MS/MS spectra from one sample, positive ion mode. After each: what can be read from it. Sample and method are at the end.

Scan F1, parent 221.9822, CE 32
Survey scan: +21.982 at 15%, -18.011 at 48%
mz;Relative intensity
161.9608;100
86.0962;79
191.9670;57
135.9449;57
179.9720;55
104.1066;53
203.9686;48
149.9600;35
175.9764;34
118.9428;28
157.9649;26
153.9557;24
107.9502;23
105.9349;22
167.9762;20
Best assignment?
Likely inorganic or metal-containing ion. Elutes at 1.9 min.

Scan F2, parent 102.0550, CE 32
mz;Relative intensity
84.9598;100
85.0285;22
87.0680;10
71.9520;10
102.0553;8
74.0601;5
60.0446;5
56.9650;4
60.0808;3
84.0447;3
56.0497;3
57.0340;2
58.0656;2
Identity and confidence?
Composition C4H8NO2+; not identified further. Some main peaks are unassigned, so the spectrum may be mixed. The spectrum may be mixed. Elutes at 1.9 min.

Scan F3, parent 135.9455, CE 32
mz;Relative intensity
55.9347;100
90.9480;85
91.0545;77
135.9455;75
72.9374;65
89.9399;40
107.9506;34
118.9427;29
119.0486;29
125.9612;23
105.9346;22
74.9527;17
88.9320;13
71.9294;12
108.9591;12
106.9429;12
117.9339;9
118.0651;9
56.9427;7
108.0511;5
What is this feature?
Likely inorganic or metal-containing ion. The spectrum may be mixed. Elutes at 1.9 min.

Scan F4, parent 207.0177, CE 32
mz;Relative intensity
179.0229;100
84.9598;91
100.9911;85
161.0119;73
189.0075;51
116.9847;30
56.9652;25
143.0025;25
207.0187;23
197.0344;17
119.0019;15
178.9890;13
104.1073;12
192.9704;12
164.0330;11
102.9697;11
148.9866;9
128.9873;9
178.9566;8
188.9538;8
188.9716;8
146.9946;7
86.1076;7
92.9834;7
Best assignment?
Likely calcium adduct ion: CaC5H11O6+. The spectrum may be mixed. Elutes at 1.9 min.

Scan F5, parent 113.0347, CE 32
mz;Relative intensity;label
113.0351;100;C4H5N2O2+ (precursor)
70.0289;22;C3H4NO+ (loss of HNCO)
96.0081;17;C4H2NO2+ (loss of NH3)
99.0030;6;
95.0115;3;
68.0498;3;
95.0857;2;
95.0249;2;C4H3N2O+ (loss of H2O)
67.0546;2;
111.0234;2;
67.0182;2;
57.0339;2;C3H5O+ (loss of CN2O)
69.0450;1;C3H5N2+ (loss of CO2)
71.0495;1;
86.0601;1;
70.0655;1;
95.0493;1;
67.0291;1;C3H3N2+ (loss of CH2O2)
85.0287;1;
85.0650;1;
96.0438;1;
80.9930;1;
85.0762;1;
75.0840;1;
97.0082;1;
85.0402;1;
Annotation?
[M+H]+ of C4H4N2O2; best candidate, uncertain: Uracil, O=c1cc[nH]c(=O)[nH]1. The spectrum may be mixed. Elutes at 1.9 min.
Chance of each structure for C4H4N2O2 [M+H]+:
  0.67 Uracil, O=c1cc[nH]c(=O)[nH]1
  0.33 none of these

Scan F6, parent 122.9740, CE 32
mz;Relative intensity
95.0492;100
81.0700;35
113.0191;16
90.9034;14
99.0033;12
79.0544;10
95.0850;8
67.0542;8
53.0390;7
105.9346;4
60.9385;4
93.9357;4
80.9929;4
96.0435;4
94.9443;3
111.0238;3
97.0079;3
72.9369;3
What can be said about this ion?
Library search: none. Formula: undetermined. The spectrum may be mixed. Elutes at 1.9 min.

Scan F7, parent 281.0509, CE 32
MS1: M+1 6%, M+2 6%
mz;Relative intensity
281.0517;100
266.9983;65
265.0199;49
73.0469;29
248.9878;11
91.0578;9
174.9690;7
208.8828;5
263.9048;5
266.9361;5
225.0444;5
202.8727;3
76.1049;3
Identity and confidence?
Likely siloxane background ion. Elutes at 1.9 min.

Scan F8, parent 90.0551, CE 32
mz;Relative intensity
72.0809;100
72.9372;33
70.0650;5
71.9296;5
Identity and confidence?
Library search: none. Formula: undetermined. The spectrum may be mixed. Elutes at 1.9 min.

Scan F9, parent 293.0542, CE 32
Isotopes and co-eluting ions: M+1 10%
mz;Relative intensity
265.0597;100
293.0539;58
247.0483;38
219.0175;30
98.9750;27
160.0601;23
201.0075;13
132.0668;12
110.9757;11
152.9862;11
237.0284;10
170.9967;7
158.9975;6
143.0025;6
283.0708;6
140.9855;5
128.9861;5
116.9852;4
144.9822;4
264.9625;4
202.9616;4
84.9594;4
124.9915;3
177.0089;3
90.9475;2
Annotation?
Likely calcium adduct ion: CaC9H17O8+. Elutes at 1.9 min.

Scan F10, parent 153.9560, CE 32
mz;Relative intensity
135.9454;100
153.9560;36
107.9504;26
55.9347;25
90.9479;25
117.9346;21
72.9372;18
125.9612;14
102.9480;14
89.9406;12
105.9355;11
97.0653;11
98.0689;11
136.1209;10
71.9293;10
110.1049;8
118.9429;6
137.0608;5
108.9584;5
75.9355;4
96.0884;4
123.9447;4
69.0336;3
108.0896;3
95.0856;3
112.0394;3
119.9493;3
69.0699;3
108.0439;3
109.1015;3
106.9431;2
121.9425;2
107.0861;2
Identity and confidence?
Likely inorganic or metal-containing ion. The spectrum may be mixed. Elutes at 1.9 min.

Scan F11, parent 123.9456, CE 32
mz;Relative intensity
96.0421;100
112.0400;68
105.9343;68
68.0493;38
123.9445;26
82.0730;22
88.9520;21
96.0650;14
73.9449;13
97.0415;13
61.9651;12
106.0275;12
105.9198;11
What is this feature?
Likely iron adduct ion: FeH4O4+. This scan alone may not settle the call. The spectrum may be mixed. Elutes at 1.9 min.

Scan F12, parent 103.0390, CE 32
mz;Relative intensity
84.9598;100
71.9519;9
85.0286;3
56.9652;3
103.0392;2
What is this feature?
Likely formula C4H6O3 ([M+H]+, ion C4H7O3+). Some main peaks are unassigned, so the spectrum may be mixed. The spectrum may be mixed. Elutes at 1.9 min.

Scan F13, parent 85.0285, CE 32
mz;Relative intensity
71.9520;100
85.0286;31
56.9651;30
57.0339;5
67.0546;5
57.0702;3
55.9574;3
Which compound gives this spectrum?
Best ion formula, uncertain: C4H5O2+. This ion alone may not settle the call. The spectrum may be mixed. Elutes at 1.9 min.

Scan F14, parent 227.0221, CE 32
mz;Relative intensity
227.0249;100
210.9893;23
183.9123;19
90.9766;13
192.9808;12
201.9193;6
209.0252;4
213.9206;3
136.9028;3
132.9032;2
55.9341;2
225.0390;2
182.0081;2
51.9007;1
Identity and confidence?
Likely inorganic or metal-containing ion. Elutes at 1.9 min.

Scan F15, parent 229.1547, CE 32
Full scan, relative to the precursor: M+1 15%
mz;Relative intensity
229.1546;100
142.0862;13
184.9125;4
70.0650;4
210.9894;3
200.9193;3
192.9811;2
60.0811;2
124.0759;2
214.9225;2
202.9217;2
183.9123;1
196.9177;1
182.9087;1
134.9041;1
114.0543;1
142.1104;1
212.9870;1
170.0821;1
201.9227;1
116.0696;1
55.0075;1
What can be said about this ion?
Likely Tmap, CC(C(=O)N1CCCC1C(=O)[O-])[N+](C)(C)C (C11H21N2O3, [M]+). Elutes at 1.9 min.

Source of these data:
Organism: Homo sapiens
Acquired on: Thermo Q Exactive HF-X Orbitrap
Sample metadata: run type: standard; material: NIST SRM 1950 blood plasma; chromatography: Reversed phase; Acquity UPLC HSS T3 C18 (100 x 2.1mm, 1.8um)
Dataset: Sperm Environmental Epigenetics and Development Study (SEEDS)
